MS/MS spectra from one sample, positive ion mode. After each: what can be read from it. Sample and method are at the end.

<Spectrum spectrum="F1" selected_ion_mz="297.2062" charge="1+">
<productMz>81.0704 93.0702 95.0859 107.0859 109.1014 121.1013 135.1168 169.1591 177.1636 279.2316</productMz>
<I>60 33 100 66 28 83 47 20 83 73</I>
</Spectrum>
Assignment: Low-mass fragments fit 169.1591 C11H21O+, 135.1168 C10H15+, 121.1013 C9H13+, 109.1014 C8H13+, 107.0859 C8H11+, 95.0859 C7H11+, 93.0702 C7H9+, 81.0704 C6H9+. Retention time: 6.5 min.

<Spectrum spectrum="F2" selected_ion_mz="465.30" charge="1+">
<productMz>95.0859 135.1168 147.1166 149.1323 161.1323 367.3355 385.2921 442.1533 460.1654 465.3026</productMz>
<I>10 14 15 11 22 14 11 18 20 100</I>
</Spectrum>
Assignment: Low-mass fragments fit 161.1323 C12H17+, 149.1323 C11H17+, 147.1166 C11H15+, 135.1168 C10H15+, 95.0859 C7H11+. Retention time: 6.5 min.

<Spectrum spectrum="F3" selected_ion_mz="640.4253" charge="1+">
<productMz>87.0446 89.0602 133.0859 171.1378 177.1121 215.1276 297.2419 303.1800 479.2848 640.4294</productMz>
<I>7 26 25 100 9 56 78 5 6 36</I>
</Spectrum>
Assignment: Low-mass fragments fit 89.0602 C4H9O2+, 87.0446 C4H7O2+. Possible markers: 89.0602 (polyethylene glycol unit). Retention time: 6.6 min.

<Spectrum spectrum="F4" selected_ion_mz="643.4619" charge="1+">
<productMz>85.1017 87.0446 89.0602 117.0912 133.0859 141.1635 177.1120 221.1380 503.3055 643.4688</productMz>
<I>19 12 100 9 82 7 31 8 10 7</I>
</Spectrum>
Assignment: Low-mass fragments fit 141.1635 C10H21+, 89.0602 C4H9O2+, 87.0446 C4H7O2+, 85.1017 C6H13+. Possible markers: 89.0602 (polyethylene glycol unit). Retention time: 6.6 min.

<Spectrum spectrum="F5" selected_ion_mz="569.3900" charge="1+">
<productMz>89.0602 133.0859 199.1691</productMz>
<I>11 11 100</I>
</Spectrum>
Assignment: Low-mass fragments fit 89.0602 C4H9O2+. Retention time: 6.5 min.

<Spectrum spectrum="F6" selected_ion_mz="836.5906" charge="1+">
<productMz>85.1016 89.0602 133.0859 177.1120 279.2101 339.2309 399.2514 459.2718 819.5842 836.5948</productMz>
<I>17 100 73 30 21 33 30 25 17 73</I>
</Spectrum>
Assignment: Low-mass fragments fit 89.0602 C4H9O2+, 85.1016 C6H13+. Possible markers: 89.0602 (polyethylene glycol unit). Retention time: 6.6 min.

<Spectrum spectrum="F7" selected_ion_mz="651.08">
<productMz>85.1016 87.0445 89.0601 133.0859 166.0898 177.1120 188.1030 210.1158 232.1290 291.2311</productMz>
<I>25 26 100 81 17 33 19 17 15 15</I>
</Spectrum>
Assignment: Low-mass fragments fit 89.0601 C4H9O2+, 87.0445 C4H7O2+, 85.1016 C6H13+. Possible markers: 89.0601 (polyethylene glycol unit). Retention time: 6.7 min.

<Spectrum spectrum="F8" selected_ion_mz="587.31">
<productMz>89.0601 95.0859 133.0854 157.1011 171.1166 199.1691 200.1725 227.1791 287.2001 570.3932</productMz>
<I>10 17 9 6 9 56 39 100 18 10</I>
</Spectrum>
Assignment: Low-mass fragments fit 171.1166 C13H15+, 157.1011 C12H13+, 95.0859 C7H11+, 89.0601 C4H9O2+. Retention time: 6.4 min.

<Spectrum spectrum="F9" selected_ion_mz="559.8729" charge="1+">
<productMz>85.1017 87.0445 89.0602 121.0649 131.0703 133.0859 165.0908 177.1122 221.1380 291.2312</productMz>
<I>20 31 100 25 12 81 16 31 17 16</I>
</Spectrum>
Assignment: Low-mass fragments fit 89.0602 C4H9O2+, 87.0445 C4H7O2+, 85.1017 C6H13+. Possible markers: 89.0602 (polyethylene glycol unit). Retention time: 7.0 min.

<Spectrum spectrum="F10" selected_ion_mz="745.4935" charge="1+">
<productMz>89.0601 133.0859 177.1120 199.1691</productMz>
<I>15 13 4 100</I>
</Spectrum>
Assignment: Low-mass fragments fit 89.0601 C4H9O2+. Retention time: 6.3 min.

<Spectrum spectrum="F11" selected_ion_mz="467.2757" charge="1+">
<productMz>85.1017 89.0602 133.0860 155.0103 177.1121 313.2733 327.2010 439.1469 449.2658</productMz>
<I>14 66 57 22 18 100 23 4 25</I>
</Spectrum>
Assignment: Low-mass fragments fit 89.0602 C4H9O2+, 85.1017 C6H13+. Possible markers: 89.0602 (polyethylene glycol unit). Retention time: 6.6 min.

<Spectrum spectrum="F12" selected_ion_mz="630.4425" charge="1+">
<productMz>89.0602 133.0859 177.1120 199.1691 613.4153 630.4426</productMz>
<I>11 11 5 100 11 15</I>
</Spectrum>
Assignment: Low-mass fragments fit 89.0602 C4H9O2+. Retention time: 6.5 min.

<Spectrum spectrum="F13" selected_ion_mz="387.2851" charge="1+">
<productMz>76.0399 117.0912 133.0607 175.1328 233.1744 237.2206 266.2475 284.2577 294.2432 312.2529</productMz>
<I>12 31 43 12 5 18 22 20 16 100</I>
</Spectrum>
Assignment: Low-mass fragments fit 117.0912 C6H13O2+, 76.0399 C2H6NO2+. Retention time: 6.5 min.

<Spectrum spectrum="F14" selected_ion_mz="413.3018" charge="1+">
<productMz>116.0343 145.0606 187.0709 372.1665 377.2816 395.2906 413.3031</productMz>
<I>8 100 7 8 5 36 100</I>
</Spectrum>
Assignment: Low-mass fragments fit 145.0606 C5H9N2O3+, 116.0343 C4H6NO3+. Retention time: 6.6 min.

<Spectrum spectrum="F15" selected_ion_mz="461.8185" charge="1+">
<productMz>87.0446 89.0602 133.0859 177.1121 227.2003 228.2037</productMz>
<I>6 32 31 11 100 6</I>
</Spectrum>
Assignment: Low-mass fragments fit 89.0602 C4H9O2+, 87.0446 C4H7O2+. Possible markers: 89.0602 (polyethylene glycol unit). Retention time: 6.9 min.

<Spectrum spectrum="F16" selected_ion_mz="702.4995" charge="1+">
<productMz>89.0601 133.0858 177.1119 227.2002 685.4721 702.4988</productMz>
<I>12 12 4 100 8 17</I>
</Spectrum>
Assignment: Low-mass fragments fit 89.0601 C4H9O2+. Retention time: 6.9 min.

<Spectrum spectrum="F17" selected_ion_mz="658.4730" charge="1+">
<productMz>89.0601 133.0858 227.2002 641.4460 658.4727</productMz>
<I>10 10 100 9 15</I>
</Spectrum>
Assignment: Low-mass fragments fit 89.0601 C4H9O2+. Retention time: 6.9 min.

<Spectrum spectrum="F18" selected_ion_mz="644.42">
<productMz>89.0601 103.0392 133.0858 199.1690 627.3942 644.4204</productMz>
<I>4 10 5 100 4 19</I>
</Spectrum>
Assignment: Low-mass fragments fit 103.0392 C4H7O3+. Retention time: 6.3 min.

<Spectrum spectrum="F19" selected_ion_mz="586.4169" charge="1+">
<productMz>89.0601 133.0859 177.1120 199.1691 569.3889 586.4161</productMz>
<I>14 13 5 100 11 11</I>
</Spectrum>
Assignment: Low-mass fragments fit 89.0601 C4H9O2+. Retention time: 6.6 min.

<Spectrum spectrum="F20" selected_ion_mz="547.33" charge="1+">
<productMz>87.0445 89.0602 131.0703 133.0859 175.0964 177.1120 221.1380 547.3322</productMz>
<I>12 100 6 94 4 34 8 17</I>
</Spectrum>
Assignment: Low-mass fragments fit 89.0602 C4H9O2+, 87.0445 C4H7O2+. Possible markers: 89.0602 (polyethylene glycol unit). Retention time: 6.9 min.

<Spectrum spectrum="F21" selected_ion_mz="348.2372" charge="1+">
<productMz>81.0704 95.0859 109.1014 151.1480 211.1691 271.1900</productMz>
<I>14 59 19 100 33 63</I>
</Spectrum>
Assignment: Low-mass fragments fit 151.1480 C11H19+, 109.1014 C8H13+, 95.0859 C7H11+, 81.0704 C6H9+. Retention time: 6.5 min.

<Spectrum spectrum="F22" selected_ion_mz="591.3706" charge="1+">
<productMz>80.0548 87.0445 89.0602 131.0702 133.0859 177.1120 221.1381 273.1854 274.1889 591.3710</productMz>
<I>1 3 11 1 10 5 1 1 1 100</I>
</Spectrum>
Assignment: Low-mass fragments fit 89.0602 C4H9O2+, 87.0445 C4H7O2+. Possible markers: 89.0602 (polyethylene glycol unit). Retention time: 6.5 min.

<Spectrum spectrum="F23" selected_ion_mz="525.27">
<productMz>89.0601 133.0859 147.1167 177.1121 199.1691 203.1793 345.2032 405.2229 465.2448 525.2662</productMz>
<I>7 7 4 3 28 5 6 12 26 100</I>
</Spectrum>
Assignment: Low-mass fragments fit 147.1167 C11H15+, 89.0601 C4H9O2+. Possible markers: 89.0601 (polyethylene glycol unit). Retention time: 6.6 min.

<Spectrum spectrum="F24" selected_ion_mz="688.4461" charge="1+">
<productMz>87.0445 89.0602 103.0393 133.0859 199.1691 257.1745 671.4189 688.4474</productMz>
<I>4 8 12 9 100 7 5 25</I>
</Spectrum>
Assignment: Low-mass fragments fit 103.0393 C4H7O3+, 89.0602 C4H9O2+. Retention time: 6.4 min.

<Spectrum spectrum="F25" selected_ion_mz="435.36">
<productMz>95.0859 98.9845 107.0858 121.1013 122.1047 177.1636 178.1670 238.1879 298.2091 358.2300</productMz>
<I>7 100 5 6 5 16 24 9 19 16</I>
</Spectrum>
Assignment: Low-mass fragments fit 121.1013 C9H13+, 95.0859 C7H11+. Retention time: 6.4 min.

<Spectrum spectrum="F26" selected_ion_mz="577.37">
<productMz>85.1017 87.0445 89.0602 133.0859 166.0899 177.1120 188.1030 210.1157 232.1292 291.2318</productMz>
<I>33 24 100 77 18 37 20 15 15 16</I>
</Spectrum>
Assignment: Low-mass fragments fit 89.0602 C4H9O2+, 87.0445 C4H7O2+, 85.1017 C6H13+. Possible markers: 89.0602 (polyethylene glycol unit). Retention time: 6.8 min.

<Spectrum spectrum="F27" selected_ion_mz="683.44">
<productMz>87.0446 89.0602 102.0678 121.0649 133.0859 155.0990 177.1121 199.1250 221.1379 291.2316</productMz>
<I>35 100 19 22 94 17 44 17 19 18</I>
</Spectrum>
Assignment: Low-mass fragments fit 89.0602 C4H9O2+, 87.0446 C4H7O2+. Possible markers: 89.0602 (polyethylene glycol unit). Retention time: 7.0 min.

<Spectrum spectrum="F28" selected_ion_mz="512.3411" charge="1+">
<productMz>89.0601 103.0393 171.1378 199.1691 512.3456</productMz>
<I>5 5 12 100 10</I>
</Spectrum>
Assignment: Low-mass fragments fit 103.0393 C4H7O3+. Retention time: 6.4 min.

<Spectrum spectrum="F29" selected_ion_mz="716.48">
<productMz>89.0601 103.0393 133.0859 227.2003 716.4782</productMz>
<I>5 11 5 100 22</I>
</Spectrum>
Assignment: Low-mass fragments fit 103.0393 C4H7O3+, 89.0601 C4H9O2+. Retention time: 7.0 min.

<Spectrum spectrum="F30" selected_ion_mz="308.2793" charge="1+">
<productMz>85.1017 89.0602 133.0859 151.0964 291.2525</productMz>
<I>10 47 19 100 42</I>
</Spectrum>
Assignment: Low-mass fragments fit 89.0602 C4H9O2+, 85.1017 C6H13+. Possible markers: 89.0602 (polyethylene glycol unit). Retention time: 6.7 min.

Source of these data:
Organism: Homo sapiens
MS platform: Q Exactive
Sample: material: feces; method: Q Exactive
Dataset: AMG SeedGrant
